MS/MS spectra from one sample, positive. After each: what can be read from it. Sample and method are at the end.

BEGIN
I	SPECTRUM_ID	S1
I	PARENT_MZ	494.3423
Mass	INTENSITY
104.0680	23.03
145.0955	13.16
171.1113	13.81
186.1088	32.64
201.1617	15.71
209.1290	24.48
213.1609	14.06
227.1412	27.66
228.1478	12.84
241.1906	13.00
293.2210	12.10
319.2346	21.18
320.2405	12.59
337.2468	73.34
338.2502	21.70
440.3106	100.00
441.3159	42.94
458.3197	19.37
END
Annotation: Best ion formula, uncertain: C28H48NO6+. This scan alone may not settle the call. It comes off at 395 s.
Fragment ions: 201.1617 C15H21+; 213.1609 C16H21+; 227.1412 C16H19O+; 320.2405 C16H34NO5+; 458.3197 C28H44NO4+
Possible structures for C28H47NO6 [M+H]+ (probability): CCOC(=O)CNC(=O)CCC(C)C1CCC2C3C(O)CC4CC(O)CCC4(C)C3CC(O)C12C (0.17); none of these (0.83)

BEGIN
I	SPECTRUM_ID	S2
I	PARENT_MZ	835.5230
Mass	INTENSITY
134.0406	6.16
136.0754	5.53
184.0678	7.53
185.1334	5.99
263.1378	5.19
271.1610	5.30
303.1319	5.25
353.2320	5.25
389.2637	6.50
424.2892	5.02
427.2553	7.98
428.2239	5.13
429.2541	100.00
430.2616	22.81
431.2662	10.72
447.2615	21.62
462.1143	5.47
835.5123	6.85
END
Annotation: Ion formula C48H76NaO10+; adduct and structure open. This scan alone may not settle the call. It comes off at 398 s.
Fragment ions: 185.1334 C14H17+; 263.1378 C17H20NaO+; 303.1319 C19H20NaO2+

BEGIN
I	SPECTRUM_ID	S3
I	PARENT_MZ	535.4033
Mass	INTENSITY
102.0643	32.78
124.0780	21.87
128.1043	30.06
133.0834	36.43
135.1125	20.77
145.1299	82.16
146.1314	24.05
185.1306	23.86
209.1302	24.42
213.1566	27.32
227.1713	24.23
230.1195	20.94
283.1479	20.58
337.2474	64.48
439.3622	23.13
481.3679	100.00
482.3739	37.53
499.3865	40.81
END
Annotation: Losses from the precursor: 3 H2O to 481.3679. Fragments with one fitting formula: 102.0643 C3H8N3O+. No formula scored well. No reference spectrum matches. It comes off at 400 s.

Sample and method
Organisms in the study include: Homo sapiens, Rattus norvegicus
Mass spectrometer: maXis
Preparation in this study: Stool extracts, C18 reversed-phase UHPLC, Bruker maXis Impact QTOF, positive polarity LC-MS/MS.
Method: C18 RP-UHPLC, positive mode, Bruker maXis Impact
Material: stool
Title: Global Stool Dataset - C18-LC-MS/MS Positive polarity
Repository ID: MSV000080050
